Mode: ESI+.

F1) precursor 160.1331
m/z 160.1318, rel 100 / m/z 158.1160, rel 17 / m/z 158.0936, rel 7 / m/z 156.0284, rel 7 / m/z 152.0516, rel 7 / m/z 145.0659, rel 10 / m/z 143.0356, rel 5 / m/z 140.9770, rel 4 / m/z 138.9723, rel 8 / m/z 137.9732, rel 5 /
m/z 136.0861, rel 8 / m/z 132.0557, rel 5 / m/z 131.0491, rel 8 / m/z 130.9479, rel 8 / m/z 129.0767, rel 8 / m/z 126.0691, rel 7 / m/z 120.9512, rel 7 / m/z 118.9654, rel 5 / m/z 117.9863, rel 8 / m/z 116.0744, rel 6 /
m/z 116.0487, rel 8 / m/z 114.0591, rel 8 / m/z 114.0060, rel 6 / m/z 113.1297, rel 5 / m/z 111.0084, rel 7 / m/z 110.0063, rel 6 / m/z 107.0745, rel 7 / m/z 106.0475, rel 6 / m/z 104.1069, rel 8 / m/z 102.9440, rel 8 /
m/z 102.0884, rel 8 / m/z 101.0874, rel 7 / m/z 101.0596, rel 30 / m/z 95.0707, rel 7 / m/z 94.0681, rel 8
Tentative composition C8H18NO2+. Elutes at 17 s.

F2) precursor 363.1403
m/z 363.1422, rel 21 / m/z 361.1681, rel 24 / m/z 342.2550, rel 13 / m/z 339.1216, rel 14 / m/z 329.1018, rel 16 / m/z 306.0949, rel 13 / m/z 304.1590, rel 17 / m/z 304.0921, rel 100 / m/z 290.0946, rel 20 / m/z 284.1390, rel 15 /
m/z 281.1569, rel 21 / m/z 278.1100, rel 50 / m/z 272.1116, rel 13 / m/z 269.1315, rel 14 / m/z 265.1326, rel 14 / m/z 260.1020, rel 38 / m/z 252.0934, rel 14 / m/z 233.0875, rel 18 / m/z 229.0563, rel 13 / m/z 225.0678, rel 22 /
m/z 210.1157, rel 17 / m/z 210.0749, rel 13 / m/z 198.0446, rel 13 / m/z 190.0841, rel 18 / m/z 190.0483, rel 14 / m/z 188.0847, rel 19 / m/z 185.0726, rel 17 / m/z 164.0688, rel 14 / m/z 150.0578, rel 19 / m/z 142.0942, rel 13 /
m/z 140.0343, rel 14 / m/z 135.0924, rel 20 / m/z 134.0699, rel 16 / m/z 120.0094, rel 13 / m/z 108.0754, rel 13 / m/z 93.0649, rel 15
Fragments with one fitting formula: 140.0343 C6H6NO3+, 134.0699 C7H8N3+. Elutes at 37 s.

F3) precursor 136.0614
m/z 136.0613, rel 79, id precursor / m/z 133.0410, rel 6 / m/z 121.0146, rel 4 / m/z 120.0357, rel 19 / m/z 119.0353, rel 100, id C5H3N4+ (loss of NH3) / m/z 114.0102, rel 5 / m/z 111.0357, rel 7 / m/z 110.0363, rel 5 / m/z 109.0497, rel 19, id C4H5N4+ (loss of HCN) / m/z 108.0779, rel 6 /
m/z 107.0477, rel 6 / m/z 95.0656, rel 7 / m/z 95.0433, rel 8 / m/z 94.0720, rel 6 / m/z 94.0411, rel 8 / m/z 93.0267, rel 7 / m/z 92.0446, rel 6 / m/z 92.0246, rel 10, id C4H2N3+ (loss of CH4N2) / m/z 90.9006, rel 5
The ion is C5H6N5+. A better scan would help confirm this. (p = 0.98). Elutes at 19 s.

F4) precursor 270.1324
m/z 270.1310, rel 71, id precursor / m/z 267.9893, rel 11 / m/z 260.1321, rel 11 / m/z 224.1276, rel 95, id C12H18NO3+ (loss of CH2O2) / m/z 212.1076, rel 11 / m/z 210.0892, rel 12 / m/z 199.0204, rel 11 / m/z 197.0739, rel 13 / m/z 194.0847, rel 12 / m/z 189.0941, rel 16 /
m/z 186.0024, rel 12 / m/z 178.0920, rel 12 / m/z 167.0713, rel 19, id C12H9N+• / m/z 167.0320, rel 11 / m/z 164.0845, rel 11 / m/z 161.0699, rel 16 / m/z 149.1207, rel 21 / m/z 148.1119, rel 70, id C10H14N+ / m/z 148.0403, rel 12 / m/z 147.0892, rel 20 /
m/z 143.0517, rel 12 / m/z 140.0699, rel 100, id C7H10NO2+ / m/z 138.1234, rel 11 / m/z 137.0459, rel 11, id C7H7NO2+• / m/z 136.0571, rel 11 / m/z 135.0385, rel 12 / m/z 134.0921, rel 15 / m/z 132.0417, rel 11 / m/z 131.0852, rel 13, id C10H11+ / m/z 125.0448, rel 35, id C3H9O5+ /
m/z 124.9940, rel 15 / m/z 114.1162, rel 12 / m/z 111.0689, rel 13 / m/z 110.0728, rel 12 / m/z 96.0646, rel 11 / m/z 96.0445, rel 19, id C5H6NO+
Tentative composition C13H20NO5+. (p = 0.56). Elutes at 47 s.

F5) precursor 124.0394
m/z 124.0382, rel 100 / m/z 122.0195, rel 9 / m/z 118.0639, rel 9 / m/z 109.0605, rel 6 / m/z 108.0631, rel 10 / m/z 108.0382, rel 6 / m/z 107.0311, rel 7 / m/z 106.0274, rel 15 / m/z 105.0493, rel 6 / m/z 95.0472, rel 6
The ion is C6H6NO2+. A better scan would help confirm this. Elutes at 22 s.

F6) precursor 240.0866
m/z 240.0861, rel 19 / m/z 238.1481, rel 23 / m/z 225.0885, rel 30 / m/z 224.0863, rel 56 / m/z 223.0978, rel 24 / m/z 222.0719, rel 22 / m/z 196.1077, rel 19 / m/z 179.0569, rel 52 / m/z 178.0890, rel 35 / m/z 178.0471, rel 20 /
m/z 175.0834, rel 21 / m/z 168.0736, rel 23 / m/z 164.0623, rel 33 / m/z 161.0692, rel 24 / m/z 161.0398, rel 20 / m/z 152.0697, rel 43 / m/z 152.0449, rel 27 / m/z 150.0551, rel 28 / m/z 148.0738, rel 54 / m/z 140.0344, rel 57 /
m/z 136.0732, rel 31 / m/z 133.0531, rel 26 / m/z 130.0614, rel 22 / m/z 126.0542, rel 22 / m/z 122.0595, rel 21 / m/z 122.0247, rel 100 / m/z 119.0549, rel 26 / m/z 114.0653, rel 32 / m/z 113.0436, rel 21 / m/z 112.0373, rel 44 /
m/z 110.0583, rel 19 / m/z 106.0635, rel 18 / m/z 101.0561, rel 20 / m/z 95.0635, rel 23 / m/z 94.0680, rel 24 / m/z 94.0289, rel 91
Tentative composition C11H14NO5+. Elutes at 24 s.

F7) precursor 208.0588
m/z 208.0606, rel 9, id precursor / m/z 195.0648, rel 6 / m/z 191.0304, rel 7 / m/z 188.1094, rel 7 / m/z 184.0885, rel 7 / m/z 183.9940, rel 7 / m/z 179.1615, rel 7 / m/z 170.0629, rel 7 / m/z 163.0520, rel 20 / m/z 162.0536, rel 100, id C9H8NO2+ (loss of CH2O2) /
m/z 160.0688, rel 6 / m/z 158.9678, rel 7 / m/z 158.0483, rel 6 / m/z 155.1171, rel 9 / m/z 151.0566, rel 8 / m/z 148.0400, rel 17 / m/z 145.0441, rel 7 / m/z 145.0033, rel 7 / m/z 144.0436, rel 36, id C9H6NO+ (loss of CH2O2 + H2O) / m/z 140.9555, rel 7 /
m/z 135.0454, rel 8 / m/z 134.0569, rel 21 / m/z 132.0442, rel 8, id C8H6NO+ (loss of C2H4O3) / m/z 131.0716, rel 8 / m/z 128.1015, rel 7 / m/z 128.0540, rel 8 / m/z 121.0364, rel 10 / m/z 120.0182, rel 8 / m/z 119.0477, rel 8, id C8H7O+ (loss of C2H3NO3) / m/z 117.0325, rel 9, id C8H5O+ (loss of C2H5NO3) /
m/z 116.0477, rel 29 / m/z 115.9606, rel 11 / m/z 114.9939, rel 8 / m/z 114.0525, rel 11 / m/z 103.0517, rel 8 / m/z 92.0597, rel 8
The ion is C10H10NO4+. A better scan would help confirm this. (p = 0.92). Elutes at 149 s.

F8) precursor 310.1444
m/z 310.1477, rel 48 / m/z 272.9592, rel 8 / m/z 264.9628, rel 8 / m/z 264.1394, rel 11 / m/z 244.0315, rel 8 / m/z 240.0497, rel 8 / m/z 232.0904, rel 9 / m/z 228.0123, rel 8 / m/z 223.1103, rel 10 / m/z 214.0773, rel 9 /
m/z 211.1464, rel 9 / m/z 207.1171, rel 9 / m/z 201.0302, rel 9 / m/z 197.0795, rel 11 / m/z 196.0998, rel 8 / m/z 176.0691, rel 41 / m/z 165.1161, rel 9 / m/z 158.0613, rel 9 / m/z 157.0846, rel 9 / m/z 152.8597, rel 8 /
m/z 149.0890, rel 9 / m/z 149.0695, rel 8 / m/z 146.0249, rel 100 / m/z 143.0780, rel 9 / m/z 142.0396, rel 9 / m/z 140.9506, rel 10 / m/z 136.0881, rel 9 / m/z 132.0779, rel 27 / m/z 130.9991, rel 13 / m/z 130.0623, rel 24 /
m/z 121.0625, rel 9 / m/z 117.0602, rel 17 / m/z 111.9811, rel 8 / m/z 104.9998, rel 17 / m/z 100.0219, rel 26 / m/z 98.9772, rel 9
Losses from the precursor: CH2O2 to 264.1394. Ranked ion formulas (unconfirmed): C16H21FNO4+, score 0.79. If right, neutral C16H20FNO4, [M+H]+. If C16H21FNO4+: peaks explained: 264.1394 C15H19FNO2+, 223.1103 C16H15O+, 207.1171 C13H16FO+, 197.0795 C10H13O4+, 176.0691 C10H10NO2+, 158.0613 C7H9FNO2+, 157.0846 C8H13O3+, 146.0249 C5H5FNO3+. Elutes at 142 s.

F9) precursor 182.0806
m/z 180.1022, rel 10 / m/z 169.0765, rel 6 / m/z 166.0482, rel 19, id C8H8NO3+ (loss of CH4) / m/z 164.0673, rel 9 / m/z 156.0630, rel 9 / m/z 150.1115, rel 8 / m/z 150.0544, rel 11, id C8H8NO2+ (loss of CH4O) / m/z 148.0389, rel 100, id C8H6NO2+ (loss of CH6O) / m/z 147.0687, rel 11 / m/z 146.0959, rel 6 /
m/z 144.0804, rel 10 / m/z 138.0555, rel 25 / m/z 137.1128, rel 11 / m/z 137.0898, rel 9 / m/z 137.0452, rel 10 / m/z 136.1015, rel 7 / m/z 136.0739, rel 24 / m/z 136.0330, rel 11 / m/z 135.0738, rel 6 / m/z 135.0038, rel 6 /
m/z 134.0583, rel 19 / m/z 131.0580, rel 9 / m/z 124.0731, rel 11 / m/z 123.0447, rel 12 / m/z 121.0473, rel 7 / m/z 120.0756, rel 7 / m/z 120.0447, rel 6, id C7H6NO+ (loss of C2H6O2) / m/z 119.0483, rel 19, id C8H7O+ (loss of CH5NO2) / m/z 114.0696, rel 6 / m/z 110.0610, rel 14 /
m/z 109.0704, rel 8 / m/z 107.0487, rel 11, id C7H7O+ (loss of C2H5NO2) / m/z 97.9693, rel 8 / m/z 97.0112, rel 7 / m/z 95.0483, rel 17, id C6H7O+ (loss of C3H5NO2) / m/z 91.0538, rel 25, id C7H7+ (loss of C2H5NO3)
Likely formula C9H11NO3 ([M+H]+, ion C9H12NO3+). (p = 0.87). Elutes at 24 s.
Candidates for C9H11NO3 [M+H]+, with the chance of each: Tyrosine, NC(Cc1ccc(O)cc1)C(=O)O, p=0.10 | 4,6,7-Trihydroxy-1,2,3,4-tetrahydroisoquinoline, Oc1cc2c(cc1O)C(O)CNC2, p=0.03 | other, p=0.87

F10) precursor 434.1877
m/z 434.1868, rel 100, id precursor / m/z 417.1760, rel 5 / m/z 416.1768, rel 10, id C17H30N5O3S2+ (loss of H2O) / m/z 393.1800, rel 6 / m/z 392.1801, rel 17 / m/z 375.1583, rel 6 / m/z 374.1681, rel 7 / m/z 323.1562, rel 13, id C12H27N4O2S2+ / m/z 307.1254, rel 6, id C11H23N4O2S2+ / m/z 306.1299, rel 9, id C12H24N3O2S2+ /
m/z 305.1111, rel 8, id C16H21N2S2+ / m/z 304.1174, rel 5, id C11H20N4O4S+• / m/z 301.1664, rel 6, id C13H25N4O2S+ / m/z 289.1689, rel 7, id C12H25N4O2S+ / m/z 274.1498, rel 7, id C10H20N5O4+ / m/z 272.1407, rel 9, id C12H22N3O2S+ / m/z 267.1808, rel 8, id C13H23N4O2+ / m/z 266.0914, rel 5, id C7H16N5O4S+ / m/z 257.1968, rel 8, id C12H25N4O2+ / m/z 240.1709, rel 10 /
m/z 235.0554, rel 8 / m/z 231.1304, rel 5 / m/z 218.0916, rel 6, id C11H12N3O2+ / m/z 201.0679, rel 16 / m/z 173.0370, rel 6 / m/z 170.0990, rel 7 / m/z 169.0968, rel 38, id C8H13N2O2+ / m/z 159.0575, rel 7, id C6H11N2OS+ / m/z 151.0442, rel 6, id C8H9NS+• / m/z 150.0045, rel 6 /
m/z 141.1005, rel 6 / m/z 138.0517, rel 5 / m/z 131.9932, rel 5, id C4H6NS2+ / m/z 127.0863, rel 18, id C6H11N2O+ / m/z 114.0526, rel 5 / m/z 112.0808, rel 6
Likely formula C17H31N5O4S2 ([M+H]+, ion C17H32N5O4S2+). A better scan would help confirm this. (p = 0.81). Elutes at 23 s.

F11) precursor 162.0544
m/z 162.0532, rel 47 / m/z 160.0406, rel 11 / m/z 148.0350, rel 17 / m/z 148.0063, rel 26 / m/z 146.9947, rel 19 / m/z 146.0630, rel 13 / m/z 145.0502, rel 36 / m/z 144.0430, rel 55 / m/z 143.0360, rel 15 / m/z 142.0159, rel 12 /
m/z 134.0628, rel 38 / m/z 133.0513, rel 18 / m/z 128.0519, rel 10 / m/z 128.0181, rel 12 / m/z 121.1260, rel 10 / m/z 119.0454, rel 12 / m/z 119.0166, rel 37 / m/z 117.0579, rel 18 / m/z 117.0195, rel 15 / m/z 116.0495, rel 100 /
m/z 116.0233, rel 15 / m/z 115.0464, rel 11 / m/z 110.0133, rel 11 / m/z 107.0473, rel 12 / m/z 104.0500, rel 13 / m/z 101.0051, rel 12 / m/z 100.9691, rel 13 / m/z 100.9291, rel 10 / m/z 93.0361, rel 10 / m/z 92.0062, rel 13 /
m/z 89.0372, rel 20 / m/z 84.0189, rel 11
The ion is C9H8NO2+. Possibly formed in the source. Elutes at 110 s.

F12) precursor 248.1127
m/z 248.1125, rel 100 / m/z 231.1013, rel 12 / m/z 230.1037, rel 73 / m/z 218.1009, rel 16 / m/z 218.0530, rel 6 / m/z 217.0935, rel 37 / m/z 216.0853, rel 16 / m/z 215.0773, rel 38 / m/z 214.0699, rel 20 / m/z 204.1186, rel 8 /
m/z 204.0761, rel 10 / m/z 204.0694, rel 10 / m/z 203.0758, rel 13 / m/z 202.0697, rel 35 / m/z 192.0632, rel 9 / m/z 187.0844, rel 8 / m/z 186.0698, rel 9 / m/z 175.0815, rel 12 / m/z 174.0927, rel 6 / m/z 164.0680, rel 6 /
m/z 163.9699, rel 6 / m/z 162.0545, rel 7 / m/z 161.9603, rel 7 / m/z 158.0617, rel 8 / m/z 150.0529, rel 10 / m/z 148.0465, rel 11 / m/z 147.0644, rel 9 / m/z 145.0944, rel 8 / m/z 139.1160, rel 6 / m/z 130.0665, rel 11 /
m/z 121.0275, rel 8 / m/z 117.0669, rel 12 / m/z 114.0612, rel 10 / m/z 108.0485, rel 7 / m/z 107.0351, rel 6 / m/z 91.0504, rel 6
Losses from the precursor: CH2O to 218.1009, CH4O to 216.0853, C2H6O to 202.0697. Elutes at 43 s.

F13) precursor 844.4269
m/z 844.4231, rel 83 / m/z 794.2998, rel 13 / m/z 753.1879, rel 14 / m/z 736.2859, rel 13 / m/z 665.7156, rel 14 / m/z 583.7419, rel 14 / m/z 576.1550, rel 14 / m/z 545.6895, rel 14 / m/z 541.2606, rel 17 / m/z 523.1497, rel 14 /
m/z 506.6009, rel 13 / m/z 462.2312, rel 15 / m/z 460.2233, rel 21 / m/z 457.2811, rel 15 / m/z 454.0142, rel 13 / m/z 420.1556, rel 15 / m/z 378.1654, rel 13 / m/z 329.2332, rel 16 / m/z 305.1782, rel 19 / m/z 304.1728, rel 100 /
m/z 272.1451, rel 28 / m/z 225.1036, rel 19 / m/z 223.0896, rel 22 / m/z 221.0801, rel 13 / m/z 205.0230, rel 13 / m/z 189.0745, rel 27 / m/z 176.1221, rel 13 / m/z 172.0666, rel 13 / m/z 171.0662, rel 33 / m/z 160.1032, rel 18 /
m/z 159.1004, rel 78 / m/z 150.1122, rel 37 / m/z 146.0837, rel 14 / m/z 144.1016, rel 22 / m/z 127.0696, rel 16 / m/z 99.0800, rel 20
Fragments with one fitting formula: 150.1122 C6H16NO3+, 144.1016 C7H14NO2+, 99.0800 C6H11O+. Elutes at 155 s.

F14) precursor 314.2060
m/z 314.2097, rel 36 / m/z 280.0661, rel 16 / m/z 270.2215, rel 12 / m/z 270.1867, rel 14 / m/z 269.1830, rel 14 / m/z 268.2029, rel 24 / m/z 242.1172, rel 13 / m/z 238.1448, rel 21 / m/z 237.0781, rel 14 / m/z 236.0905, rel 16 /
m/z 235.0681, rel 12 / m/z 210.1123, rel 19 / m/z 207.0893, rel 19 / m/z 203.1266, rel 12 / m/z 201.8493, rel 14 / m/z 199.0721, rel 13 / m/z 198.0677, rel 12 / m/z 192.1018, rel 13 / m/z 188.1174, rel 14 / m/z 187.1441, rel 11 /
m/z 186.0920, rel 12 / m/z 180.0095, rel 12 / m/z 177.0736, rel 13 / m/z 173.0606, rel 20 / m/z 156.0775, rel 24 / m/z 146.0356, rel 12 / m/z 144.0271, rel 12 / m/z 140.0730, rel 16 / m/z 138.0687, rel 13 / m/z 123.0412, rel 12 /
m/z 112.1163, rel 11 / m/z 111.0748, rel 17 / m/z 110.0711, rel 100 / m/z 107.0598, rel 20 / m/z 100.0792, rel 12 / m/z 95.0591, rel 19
Tentative composition C15H28N3O4+. The call may need more than this one scan. Elutes at 67 s.

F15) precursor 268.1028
m/z 250.1163, rel 3 / m/z 221.0948, rel 3 / m/z 220.0615, rel 5 / m/z 206.0811, rel 3 / m/z 203.0836, rel 3 / m/z 197.0528, rel 8 / m/z 189.1007, rel 3 / m/z 182.0898, rel 3 / m/z 179.0910, rel 3 / m/z 179.0435, rel 4, id C8H7N2O3+ (loss of C2H7N3O) /
m/z 176.0721, rel 3 / m/z 175.1210, rel 3 / m/z 165.0454, rel 4 / m/z 162.0867, rel 3 / m/z 159.0507, rel 3 / m/z 158.0948, rel 3 / m/z 154.0853, rel 3 / m/z 153.0587, rel 3 / m/z 152.0573, rel 17, id C7H8N2O2+• / m/z 150.0534, rel 7, id C8H8NO2+ /
m/z 146.0614, rel 3 / m/z 138.0479, rel 3 / m/z 137.0457, rel 92, id C5H5N4O+ / m/z 136.0609, rel 100, id C5H6N5+ / m/z 135.0917, rel 3 / m/z 135.0273, rel 4 / m/z 131.0889, rel 3 / m/z 130.0844, rel 7 / m/z 125.0482, rel 3 / m/z 123.0703, rel 3 /
m/z 121.0659, rel 3 / m/z 119.0346, rel 15, id C5H3N4+ / m/z 112.0760, rel 3 / m/z 110.0704, rel 3 / m/z 96.0448, rel 3 / m/z 94.0395, rel 4, id C4H4N3+
[M+H]+ of C10H13N5O4; best candidate, uncertain: Adenosine, Nc1ncnc2c1ncn2C1OC(CO)C(O)C1O. Class: Purine nucleosides. (p = 0.62). Elutes at 23 s.
Candidates for C10H13N5O4 [M+H]+, with the chance of each: Adenosine, Nc1ncnc2c1ncn2C1OC(CO)C(O)C1O, p=0.62 | 2'-Deoxyguanosine, N=c1nc(O)c2ncn(C3CC(O)C(CO)O3)c2[nH]1, p=0.03 | other, p=0.35

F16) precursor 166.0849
m/z 157.0706, rel 2 / m/z 149.1087, rel 2 / m/z 149.0671, rel 2 / m/z 148.0442, rel 1 / m/z 143.0162, rel 1 / m/z 137.1048, rel 2 / m/z 130.0664, rel 1 / m/z 124.1166, rel 1 / m/z 122.0958, rel 1 / m/z 121.0834, rel 12 /
m/z 120.0805, rel 100, id C8H10N+ (loss of CH2O2) / m/z 119.0739, rel 5 / m/z 118.0635, rel 8 / m/z 117.0582, rel 2 / m/z 108.0712, rel 2 / m/z 107.0490, rel 4 / m/z 106.0777, rel 2 / m/z 104.0574, rel 10 / m/z 103.0538, rel 79, id C8H7+ (loss of CH5NO2) / m/z 102.0463, rel 4 /
m/z 101.0271, rel 1 / m/z 96.0451, rel 1 / m/z 93.0679, rel 2 / m/z 91.0787, rel 2 / m/z 91.0561, rel 5 / m/z 90.9820, rel 1
[M+H]+ of C9H11NO2; best candidate, uncertain: Phenylalanine, NC(Cc1ccccc1)C(=O)O. A better scan would help confirm this. (p = 0.55). Elutes at 32 s.
Candidates for C9H11NO2 [M+H]+, with the chance of each: Phenylalanine, NC(Cc1ccccc1)C(=O)O, p=0.55 | other, p=0.45

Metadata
Organism or sample type: Mus musculus
Instrument: maXis
Preparation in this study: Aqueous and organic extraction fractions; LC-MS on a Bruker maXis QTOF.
Extract: aqueous
Material: stool
Dataset: Mouse dataset
